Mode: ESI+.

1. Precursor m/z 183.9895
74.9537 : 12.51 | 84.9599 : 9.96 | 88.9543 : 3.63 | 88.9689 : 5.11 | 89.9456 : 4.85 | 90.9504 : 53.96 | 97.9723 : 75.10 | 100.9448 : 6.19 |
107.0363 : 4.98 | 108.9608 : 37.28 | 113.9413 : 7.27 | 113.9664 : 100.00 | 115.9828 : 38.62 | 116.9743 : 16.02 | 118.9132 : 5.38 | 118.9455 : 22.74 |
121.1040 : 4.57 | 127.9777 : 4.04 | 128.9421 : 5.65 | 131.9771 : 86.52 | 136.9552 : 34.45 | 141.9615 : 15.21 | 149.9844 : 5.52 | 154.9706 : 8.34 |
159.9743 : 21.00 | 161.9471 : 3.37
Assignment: Reads as inorganic or metal-containing ion. Confidence 0.80. tR 10.1 min.

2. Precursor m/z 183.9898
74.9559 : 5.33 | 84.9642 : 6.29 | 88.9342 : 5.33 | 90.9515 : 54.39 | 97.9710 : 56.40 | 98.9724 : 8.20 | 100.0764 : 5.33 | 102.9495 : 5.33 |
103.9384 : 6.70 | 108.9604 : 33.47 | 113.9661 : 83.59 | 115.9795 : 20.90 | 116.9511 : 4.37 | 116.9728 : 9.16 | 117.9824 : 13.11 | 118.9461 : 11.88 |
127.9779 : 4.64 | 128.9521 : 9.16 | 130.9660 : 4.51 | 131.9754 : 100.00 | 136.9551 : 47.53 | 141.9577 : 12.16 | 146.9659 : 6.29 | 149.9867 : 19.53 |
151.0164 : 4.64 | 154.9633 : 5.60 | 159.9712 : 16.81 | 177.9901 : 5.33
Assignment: Reads as inorganic or metal-containing ion. Confidence 0.80. tR 10.1 min.

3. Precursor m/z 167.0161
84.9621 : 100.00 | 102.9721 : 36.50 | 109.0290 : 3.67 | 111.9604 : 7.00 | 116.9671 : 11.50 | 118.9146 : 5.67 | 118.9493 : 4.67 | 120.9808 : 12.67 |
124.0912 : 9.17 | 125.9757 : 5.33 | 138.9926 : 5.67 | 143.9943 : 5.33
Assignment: Reads as inorganic or metal-containing ion. Confidence 0.80. tR 10.2 min.

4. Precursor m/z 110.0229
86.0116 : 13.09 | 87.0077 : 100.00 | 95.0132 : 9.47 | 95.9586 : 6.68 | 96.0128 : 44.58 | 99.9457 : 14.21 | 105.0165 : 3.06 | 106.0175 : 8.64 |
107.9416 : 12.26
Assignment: Small ions: 95.0132 C5H3O2+. No confident formula. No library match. tR 10.2 min.

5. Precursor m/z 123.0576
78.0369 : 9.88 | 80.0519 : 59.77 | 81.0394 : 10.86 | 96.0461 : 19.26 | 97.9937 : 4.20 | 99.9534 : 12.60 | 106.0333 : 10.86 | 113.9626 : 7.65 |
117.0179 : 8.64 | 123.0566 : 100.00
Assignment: Precursor loses HCN to 96.0461, HNCO to 80.0519, CH3NO to 78.0369. No confident formula. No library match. tR 10.3 min.

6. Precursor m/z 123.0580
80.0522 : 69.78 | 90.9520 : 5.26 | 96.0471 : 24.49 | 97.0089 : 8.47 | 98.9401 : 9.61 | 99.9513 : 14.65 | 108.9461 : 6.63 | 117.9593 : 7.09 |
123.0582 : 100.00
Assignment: Precursor loses HCN to 96.0471, HNCO to 80.0522. No confident formula. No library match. tR 10.3 min.

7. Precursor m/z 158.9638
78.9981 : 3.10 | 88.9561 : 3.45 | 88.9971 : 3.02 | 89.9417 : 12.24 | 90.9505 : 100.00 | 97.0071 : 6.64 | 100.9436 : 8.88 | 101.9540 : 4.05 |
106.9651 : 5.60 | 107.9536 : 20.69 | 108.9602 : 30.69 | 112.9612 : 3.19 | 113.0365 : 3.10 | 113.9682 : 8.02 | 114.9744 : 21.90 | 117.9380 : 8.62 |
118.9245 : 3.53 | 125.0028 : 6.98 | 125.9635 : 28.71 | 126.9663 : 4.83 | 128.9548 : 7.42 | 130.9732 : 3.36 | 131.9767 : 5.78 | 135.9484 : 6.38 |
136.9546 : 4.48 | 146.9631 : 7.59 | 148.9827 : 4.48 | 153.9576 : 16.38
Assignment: Reads as inorganic or metal-containing ion. Confidence 0.80. tR 10.3 min.

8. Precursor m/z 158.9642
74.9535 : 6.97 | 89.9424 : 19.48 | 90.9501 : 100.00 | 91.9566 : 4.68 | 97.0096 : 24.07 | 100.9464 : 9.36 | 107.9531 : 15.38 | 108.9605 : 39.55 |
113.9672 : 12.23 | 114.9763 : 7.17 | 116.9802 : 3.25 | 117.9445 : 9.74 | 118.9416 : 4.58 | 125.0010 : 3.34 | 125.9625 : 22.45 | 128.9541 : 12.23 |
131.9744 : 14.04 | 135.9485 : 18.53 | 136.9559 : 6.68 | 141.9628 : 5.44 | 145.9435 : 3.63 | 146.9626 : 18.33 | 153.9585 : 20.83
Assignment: Reads as inorganic or metal-containing ion. Confidence 0.80. tR 10.3 min.

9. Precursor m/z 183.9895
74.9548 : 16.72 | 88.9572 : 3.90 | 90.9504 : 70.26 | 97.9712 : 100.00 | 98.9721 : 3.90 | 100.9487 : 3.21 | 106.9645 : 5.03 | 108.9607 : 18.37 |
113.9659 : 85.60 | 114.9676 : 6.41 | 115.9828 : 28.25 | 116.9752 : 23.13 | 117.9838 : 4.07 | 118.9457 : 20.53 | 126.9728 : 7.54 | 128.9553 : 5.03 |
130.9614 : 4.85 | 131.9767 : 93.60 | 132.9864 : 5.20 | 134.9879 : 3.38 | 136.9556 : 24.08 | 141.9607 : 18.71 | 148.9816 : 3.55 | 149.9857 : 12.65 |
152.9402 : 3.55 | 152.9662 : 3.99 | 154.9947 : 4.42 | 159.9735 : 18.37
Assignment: Reads as inorganic or metal-containing ion. Confidence 0.80. tR 10.4 min.

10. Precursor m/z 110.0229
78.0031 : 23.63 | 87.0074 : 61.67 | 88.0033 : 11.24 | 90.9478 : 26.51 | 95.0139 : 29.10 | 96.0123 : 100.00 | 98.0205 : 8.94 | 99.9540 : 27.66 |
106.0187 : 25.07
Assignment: Small ions: 95.0139 C5H3O2+. No confident formula. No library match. tR 10.4 min.

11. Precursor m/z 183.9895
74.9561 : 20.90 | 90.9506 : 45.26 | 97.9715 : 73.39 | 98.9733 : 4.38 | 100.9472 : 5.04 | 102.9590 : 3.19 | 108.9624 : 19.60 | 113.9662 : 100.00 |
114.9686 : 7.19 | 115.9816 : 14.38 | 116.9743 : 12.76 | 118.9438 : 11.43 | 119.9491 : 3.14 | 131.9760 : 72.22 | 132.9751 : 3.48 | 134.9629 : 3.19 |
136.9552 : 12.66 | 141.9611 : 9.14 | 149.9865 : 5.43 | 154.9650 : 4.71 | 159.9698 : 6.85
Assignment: Reads as inorganic or metal-containing ion. Confidence 0.80. tR 10.4 min.

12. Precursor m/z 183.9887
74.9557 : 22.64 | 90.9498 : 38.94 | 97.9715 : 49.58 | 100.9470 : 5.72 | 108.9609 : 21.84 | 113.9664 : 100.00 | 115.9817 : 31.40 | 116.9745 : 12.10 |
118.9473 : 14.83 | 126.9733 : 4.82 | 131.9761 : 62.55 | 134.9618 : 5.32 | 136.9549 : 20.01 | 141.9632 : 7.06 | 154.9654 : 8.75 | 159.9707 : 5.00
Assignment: Reads as inorganic or metal-containing ion. Confidence 0.80. tR 10.4 min.

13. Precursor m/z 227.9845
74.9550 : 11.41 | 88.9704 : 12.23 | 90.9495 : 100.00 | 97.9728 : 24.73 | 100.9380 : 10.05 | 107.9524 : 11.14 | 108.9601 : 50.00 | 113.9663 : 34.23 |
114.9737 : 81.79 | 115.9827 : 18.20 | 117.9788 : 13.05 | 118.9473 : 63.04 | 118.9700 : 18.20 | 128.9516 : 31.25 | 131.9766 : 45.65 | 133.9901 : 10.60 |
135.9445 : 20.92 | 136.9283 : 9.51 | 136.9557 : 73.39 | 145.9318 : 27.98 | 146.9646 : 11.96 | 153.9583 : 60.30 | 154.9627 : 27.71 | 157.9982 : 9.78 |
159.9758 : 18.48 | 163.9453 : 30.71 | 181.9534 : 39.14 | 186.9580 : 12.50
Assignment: Reads as inorganic or metal-containing ion. A better scan would help confirm this. Confidence 0.78. tR 10.5 min.

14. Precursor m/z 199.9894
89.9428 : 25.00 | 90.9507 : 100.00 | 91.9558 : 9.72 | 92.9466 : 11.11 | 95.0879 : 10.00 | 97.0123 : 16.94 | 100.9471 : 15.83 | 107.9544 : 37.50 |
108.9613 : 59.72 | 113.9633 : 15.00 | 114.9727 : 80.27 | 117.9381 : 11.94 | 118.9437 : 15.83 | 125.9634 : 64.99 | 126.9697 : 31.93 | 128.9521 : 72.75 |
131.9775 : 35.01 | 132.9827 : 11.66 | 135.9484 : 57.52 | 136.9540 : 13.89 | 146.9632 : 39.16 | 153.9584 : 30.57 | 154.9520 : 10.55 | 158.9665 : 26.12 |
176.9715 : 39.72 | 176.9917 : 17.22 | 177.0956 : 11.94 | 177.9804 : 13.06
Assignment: Reads as inorganic or metal-containing ion. Confidence 0.80. tR 10.5 min.

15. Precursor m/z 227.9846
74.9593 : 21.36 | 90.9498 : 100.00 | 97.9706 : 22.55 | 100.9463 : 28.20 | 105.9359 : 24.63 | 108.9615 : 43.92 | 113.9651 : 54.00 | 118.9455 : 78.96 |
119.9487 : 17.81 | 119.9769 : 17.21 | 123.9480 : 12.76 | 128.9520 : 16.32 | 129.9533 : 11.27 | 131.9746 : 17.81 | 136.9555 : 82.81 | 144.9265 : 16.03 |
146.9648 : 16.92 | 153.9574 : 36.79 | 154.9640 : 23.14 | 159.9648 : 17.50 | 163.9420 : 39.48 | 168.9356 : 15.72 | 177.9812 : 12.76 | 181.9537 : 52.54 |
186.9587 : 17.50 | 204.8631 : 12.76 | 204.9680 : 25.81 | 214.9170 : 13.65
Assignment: Reads as inorganic or metal-containing ion. A better scan would help confirm this. Confidence 0.78. tR 10.5 min.

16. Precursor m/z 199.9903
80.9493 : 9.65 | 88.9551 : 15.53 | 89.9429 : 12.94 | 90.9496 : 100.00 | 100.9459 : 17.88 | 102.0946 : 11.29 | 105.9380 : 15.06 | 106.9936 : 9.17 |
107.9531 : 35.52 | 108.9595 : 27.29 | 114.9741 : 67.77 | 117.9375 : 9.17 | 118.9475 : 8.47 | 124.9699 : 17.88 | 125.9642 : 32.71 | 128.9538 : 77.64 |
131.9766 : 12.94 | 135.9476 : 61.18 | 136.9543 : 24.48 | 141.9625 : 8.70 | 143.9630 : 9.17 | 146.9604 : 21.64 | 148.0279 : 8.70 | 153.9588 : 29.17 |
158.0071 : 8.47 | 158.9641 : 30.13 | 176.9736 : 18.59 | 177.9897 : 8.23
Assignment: Reads as inorganic or metal-containing ion. Confidence 0.80. tR 10.5 min.

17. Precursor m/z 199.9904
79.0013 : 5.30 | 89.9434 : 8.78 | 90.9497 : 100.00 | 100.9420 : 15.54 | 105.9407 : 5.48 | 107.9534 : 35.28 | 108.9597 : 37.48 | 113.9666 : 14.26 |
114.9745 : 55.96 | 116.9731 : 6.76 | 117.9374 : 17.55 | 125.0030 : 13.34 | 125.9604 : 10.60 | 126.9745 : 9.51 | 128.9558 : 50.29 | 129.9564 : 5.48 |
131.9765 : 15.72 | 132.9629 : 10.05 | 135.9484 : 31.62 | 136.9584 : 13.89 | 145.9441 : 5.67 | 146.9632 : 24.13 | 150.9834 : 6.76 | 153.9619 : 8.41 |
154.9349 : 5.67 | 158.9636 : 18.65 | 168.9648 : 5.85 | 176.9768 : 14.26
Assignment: Reads as inorganic or metal-containing ion. Confidence 0.80. tR 10.5 min.

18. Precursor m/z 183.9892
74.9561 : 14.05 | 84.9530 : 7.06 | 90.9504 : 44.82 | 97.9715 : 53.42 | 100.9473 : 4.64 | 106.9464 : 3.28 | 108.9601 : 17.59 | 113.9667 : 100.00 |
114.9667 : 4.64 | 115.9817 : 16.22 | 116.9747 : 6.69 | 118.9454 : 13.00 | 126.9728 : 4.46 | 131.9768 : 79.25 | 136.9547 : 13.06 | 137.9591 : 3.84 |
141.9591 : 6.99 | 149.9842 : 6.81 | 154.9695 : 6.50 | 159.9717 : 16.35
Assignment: Reads as inorganic or metal-containing ion. Confidence 0.80. tR 10.5 min.

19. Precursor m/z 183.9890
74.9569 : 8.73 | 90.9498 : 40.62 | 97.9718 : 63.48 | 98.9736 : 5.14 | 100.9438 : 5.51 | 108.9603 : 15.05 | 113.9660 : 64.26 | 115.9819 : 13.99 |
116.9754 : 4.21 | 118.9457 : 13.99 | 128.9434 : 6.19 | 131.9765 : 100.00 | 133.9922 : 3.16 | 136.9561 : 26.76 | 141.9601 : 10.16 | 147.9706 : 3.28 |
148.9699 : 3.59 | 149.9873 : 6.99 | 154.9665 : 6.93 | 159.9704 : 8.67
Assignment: Reads as inorganic or metal-containing ion. Confidence 0.80. tR 10.5 min.

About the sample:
Mass spectrometer: maXis
Preparation in this study: Tissue homogenized with a bead in 50% methanol (aqueous), then 3:1 dichloromethane:methanol (organic). Kinetex C8 column, water/acetonitrile with 0.1% formic acid, maXis Impact HD QTOF, positive mode, data-dependent MS/MS.
Run type: pooled QC
Dataset: Molecular changes associated with cutaneous leishmaniasis
